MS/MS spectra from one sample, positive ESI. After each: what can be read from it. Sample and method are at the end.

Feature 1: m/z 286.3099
58.0655 : 5337 (C3H8N+), 149.1392 : 929, 222.8978 : 942, 240.9102 : 989, 268.2989 : 1197 (C18H38N+), 286.3100 : 10000 (C18H40NO+ precursor)
Call: Likely formula C18H39NO ([M+H]+, ion C18H40NO+). Elutes at 412 s.

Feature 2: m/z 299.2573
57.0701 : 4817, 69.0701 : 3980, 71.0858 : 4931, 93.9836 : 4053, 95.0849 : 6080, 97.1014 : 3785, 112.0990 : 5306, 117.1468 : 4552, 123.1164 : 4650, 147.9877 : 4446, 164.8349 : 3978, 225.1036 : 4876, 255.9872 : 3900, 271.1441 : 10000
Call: Likely formula C18H34O3 ([M+H]+, ion C18H35O3+). Elutes at 502 s.

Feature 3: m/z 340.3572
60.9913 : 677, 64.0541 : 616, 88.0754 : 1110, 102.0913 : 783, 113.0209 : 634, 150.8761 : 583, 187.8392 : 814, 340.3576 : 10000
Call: Ion formula probably C22H46NO+. Elutes at 573 s.

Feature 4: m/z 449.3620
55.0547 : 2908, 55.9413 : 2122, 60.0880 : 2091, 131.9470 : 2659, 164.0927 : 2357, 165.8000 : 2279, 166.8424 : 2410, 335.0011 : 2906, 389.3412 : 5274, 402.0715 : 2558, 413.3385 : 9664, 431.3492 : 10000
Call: Ion formula probably C28H49O4+. Elutes at 443 s.

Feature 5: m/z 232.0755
62.0729 : 374, 73.9608 : 464, 73.9652 : 387, 105.0333 : 3506 (C7H5O+), 117.0666 : 447, 167.9503 : 624, 168.9462 : 508, 204.0806 : 3679 (C15H10N+), 232.0752 : 10000 (C16H10NO+ precursor)
Call: Ion formula probably C16H10NO+. Elutes at 474 s.

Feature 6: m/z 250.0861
67.9164 : 263, 81.0699 : 522, 95.0852 : 417, 105.0336 : 3220 (C7H5O+), 147.0816 : 295, 157.8633 : 297, 204.0808 : 2158 (C15H10N+), 228.2152 : 359, 232.0755 : 10000 (C16H10NO+), 233.0784 : 1097, 250.0877 : 2200 (C16H12NO2+ precursor)
Call: [M+H]+ of C16H11NO2; best candidate, uncertain: 2-Cyano-3,3-diphenylacrylic acid, N#CC(C(=O)O)=C(c1ccccc1)c1ccccc1. Elutes at 475 s.
Possible structures for C16H11NO2 [M+H]+ (probability): 2-Cyano-3,3-diphenylacrylic acid, N#CC(C(=O)O)=C(c1ccccc1)c1ccccc1 (0.66); something else (0.34)

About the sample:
Organism: Homo sapiens
Mass spectrometer: Q Exactive
Study design: Human blood plasma metabolomics from healthy volunteers studied under sleep conditions: baseline versus sleep-deprived/restricted (SCD) across two visits. Plasma was sampled at several times of day.
Sample: material: blood plasma; method: C18 positive mode Q Exactive; clinical group: sleep deprivation; extract: methanol-water (4:1); time: Visit2; sampling clock time: 11:15
Project: ONR Primary - Human-Plasma
